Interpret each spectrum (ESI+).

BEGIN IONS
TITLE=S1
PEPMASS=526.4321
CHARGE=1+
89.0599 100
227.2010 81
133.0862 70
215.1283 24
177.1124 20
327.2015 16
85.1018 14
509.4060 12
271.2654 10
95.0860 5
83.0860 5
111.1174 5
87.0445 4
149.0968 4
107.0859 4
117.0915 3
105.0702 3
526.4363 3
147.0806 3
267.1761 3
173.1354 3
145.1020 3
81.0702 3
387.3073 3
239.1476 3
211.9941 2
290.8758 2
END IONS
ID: Small ions: 133.0862 C6H13O3+, 95.0860 C7H11+, 89.0599 C4H9O2+, 85.1018 C6H13+. Often a marker: 133.0862 (polyethylene glycol unit), 89.0599 (polyethylene glycol unit); isomers are possible. No confident formula. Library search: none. Elutes at 11.1 min.

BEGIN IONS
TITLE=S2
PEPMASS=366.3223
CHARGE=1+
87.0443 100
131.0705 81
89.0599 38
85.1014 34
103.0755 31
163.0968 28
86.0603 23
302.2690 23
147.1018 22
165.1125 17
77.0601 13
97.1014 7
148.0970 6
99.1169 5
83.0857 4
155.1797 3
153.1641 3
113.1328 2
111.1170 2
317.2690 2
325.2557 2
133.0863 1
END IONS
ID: Small ions: 165.1125 C7H17O4+, 163.0968 C7H15O4+, 148.0970 C6H14NO3+, 147.1018 C7H15O3+, 131.0705 C6H11O3+, 103.0755 C5H11O2+, 99.1169 C7H15+, 97.1014 C7H13+, 89.0599 C4H9O2+, 87.0443 C4H7O2+, 86.0603 C4H8NO+, 85.1014 C6H13+, 77.0601 C3H9O2+. Often a marker: 89.0599 (polyethylene glycol unit); isomers are possible. No confident formula. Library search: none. Elutes at 11.1 min.

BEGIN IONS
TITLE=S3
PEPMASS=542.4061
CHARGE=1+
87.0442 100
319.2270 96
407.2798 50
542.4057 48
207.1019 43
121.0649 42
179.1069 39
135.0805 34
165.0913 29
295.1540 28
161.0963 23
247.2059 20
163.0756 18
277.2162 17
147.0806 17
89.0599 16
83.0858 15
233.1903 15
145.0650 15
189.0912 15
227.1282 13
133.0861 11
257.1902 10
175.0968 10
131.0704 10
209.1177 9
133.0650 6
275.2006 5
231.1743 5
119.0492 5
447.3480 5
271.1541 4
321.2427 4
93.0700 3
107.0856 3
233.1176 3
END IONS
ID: Small ions: 135.0805 C9H11O+, 133.0861 C6H13O3+, 131.0704 C6H11O3+, 121.0649 C8H9O+, 89.0599 C4H9O2+, 87.0442 C4H7O2+, 83.0858 C6H11+. Often a marker: 89.0599 (polyethylene glycol unit); isomers are possible. No confident formula. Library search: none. Elutes at 11.1 min.

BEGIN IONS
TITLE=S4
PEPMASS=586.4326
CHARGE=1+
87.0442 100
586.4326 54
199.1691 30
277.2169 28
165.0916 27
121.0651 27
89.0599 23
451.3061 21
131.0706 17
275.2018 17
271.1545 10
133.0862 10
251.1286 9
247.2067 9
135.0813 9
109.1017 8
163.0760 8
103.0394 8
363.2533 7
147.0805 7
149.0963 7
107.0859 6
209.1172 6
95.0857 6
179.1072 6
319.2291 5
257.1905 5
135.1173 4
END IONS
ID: Small ions: 165.0916 C10H13O2+, 149.0963 C10H13O+, 135.0813 C9H11O+, 133.0862 C6H13O3+, 131.0706 C6H11O3+, 121.0651 C8H9O+, 109.1017 C8H13+, 107.0859 C8H11+, 103.0394 C4H7O3+, 95.0857 C7H11+, 89.0599 C4H9O2+, 87.0442 C4H7O2+. Often a marker: 89.0599 (polyethylene glycol unit); isomers are possible. No confident formula. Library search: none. Elutes at 11.1 min.

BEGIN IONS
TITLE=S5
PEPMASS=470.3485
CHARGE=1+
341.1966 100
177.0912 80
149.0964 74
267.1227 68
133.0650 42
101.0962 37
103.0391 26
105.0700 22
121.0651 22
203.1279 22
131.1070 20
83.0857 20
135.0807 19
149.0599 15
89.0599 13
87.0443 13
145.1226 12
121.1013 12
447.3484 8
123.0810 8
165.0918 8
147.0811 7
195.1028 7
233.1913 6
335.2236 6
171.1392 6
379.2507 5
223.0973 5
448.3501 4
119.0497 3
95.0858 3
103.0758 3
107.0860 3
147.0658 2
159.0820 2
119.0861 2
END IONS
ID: Small ions: 165.0918 C10H13O2+, 149.0964 C10H13O+, 145.1226 C8H17O2+, 135.0807 C9H11O+, 131.1070 C7H15O2+, 123.0810 C8H11O+, 121.1013 C9H13+, 121.0651 C8H9O+, 105.0700 C8H9+, 103.0391 C4H7O3+, 101.0962 C6H13O+, 89.0599 C4H9O2+, 87.0443 C4H7O2+, 83.0857 C6H11+. No confident formula. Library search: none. Elutes at 11.1 min.

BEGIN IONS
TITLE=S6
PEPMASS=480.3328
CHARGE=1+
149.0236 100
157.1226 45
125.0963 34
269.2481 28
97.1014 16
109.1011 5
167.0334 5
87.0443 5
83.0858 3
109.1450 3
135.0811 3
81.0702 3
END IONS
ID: Small ions: 157.1226 C9H17O2+, 125.0963 C8H13O+, 109.1011 C8H13+, 97.1014 C7H13+. No confident formula. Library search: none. Elutes at 11.2 min.

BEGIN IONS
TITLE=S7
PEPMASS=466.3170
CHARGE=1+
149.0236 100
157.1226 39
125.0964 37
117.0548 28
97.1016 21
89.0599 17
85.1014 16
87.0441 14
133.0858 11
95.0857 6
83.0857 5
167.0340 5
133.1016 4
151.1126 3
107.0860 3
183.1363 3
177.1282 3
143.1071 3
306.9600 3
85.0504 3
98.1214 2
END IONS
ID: Small ions: 157.1226 C9H17O2+, 133.0858 C6H13O3+, 125.0964 C8H13O+, 117.0548 C5H9O3+, 97.1016 C7H13+, 95.0857 C7H11+, 89.0599 C4H9O2+, 87.0441 C4H7O2+, 85.1014 C6H13+, 83.0857 C6H11+. Often a marker: 89.0599 (polyethylene glycol unit); isomers are possible. No confident formula. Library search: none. Elutes at 11.2 min.

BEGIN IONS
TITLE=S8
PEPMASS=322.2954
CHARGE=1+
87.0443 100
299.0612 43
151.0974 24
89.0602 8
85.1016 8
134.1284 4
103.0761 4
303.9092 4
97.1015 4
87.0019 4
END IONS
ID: Small ions: 89.0602 C4H9O2+, 87.0443 C4H7O2+, 85.1016 C6H13+. No confident formula. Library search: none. Elutes at 11.2 min.

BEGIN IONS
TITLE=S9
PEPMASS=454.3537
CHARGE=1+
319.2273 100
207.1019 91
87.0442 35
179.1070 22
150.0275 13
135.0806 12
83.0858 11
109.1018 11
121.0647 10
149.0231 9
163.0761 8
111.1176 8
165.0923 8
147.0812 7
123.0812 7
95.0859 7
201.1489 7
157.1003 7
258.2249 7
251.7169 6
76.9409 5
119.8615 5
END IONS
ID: Small ions: 135.0806 C9H11O+, 123.0812 C8H11O+, 121.0647 C8H9O+, 111.1176 C8H15+, 109.1018 C8H13+, 95.0859 C7H11+, 87.0442 C4H7O2+, 83.0858 C6H11+. No confident formula. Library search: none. Elutes at 11.2 min.

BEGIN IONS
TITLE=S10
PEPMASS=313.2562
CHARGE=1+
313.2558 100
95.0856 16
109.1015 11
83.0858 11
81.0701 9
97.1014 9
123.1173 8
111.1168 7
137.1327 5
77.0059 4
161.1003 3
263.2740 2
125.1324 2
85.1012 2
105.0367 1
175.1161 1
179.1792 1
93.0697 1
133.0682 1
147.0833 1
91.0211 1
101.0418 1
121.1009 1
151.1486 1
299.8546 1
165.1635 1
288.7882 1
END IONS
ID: Small ions: 151.1486 C11H19+, 137.1327 C10H17+, 125.1324 C9H17+, 123.1173 C9H15+, 111.1168 C8H15+, 109.1015 C8H13+, 97.1014 C7H13+, 95.0856 C7H11+, 93.0697 C7H9+, 85.1012 C6H13+, 83.0858 C6H11+, 81.0701 C6H9+. No confident formula. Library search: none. Elutes at 11.2 min.

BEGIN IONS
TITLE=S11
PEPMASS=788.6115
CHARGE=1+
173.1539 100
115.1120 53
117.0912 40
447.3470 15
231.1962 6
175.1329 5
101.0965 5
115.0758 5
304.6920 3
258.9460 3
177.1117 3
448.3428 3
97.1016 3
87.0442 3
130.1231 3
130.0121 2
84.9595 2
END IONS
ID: Small ions: 173.1539 C10H21O2+, 117.0912 C6H13O2+, 115.1120 C7H15O+, 101.0965 C6H13O+. No confident formula. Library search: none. Elutes at 11.2 min.

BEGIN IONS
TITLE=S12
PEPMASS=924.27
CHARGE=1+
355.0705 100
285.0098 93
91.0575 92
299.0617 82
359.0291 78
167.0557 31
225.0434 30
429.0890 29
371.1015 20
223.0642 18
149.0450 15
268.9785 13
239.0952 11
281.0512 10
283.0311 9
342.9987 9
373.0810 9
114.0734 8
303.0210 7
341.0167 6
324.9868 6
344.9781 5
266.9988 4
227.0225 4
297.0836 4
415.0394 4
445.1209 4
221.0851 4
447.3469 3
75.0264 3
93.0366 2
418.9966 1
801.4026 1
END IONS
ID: Likely siloxane background ion. Elutes at 11.3 min.

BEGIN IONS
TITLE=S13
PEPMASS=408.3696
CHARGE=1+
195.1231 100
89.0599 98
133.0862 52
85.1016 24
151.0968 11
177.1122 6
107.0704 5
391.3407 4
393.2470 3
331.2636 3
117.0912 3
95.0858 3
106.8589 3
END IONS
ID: Small ions: 151.0968 C6H15O4+, 133.0862 C6H13O3+, 89.0599 C4H9O2+, 85.1016 C6H13+. Often a marker: 133.0862 (polyethylene glycol unit), 89.0599 (polyethylene glycol unit); isomers are possible. No confident formula. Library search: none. Elutes at 11.3 min.

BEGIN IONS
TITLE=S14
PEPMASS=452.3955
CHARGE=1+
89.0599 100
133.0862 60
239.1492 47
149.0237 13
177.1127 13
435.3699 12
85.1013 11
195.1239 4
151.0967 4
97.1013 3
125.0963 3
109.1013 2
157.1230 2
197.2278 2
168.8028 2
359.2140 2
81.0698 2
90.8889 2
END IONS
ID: Small ions: 133.0862 C6H13O3+, 89.0599 C4H9O2+, 85.1013 C6H13+. Often a marker: 133.0862 (polyethylene glycol unit), 89.0599 (polyethylene glycol unit); isomers are possible. No confident formula. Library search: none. Elutes at 11.3 min.

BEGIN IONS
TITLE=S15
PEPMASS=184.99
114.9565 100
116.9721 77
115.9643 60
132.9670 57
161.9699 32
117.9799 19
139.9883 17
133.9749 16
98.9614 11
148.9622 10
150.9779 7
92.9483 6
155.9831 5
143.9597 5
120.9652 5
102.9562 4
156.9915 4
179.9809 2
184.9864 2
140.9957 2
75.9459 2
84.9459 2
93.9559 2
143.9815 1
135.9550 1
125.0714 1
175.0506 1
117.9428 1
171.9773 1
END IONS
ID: Likely inorganic or metal-containing ion. Elutes at 11.3 min.

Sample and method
Source given for the study: environmental samples
Acquired on: Q Exactive
Setting: coral reef, Moorea
Material: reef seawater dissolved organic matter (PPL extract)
Extract: solid-phase extraction (PPL)
Project: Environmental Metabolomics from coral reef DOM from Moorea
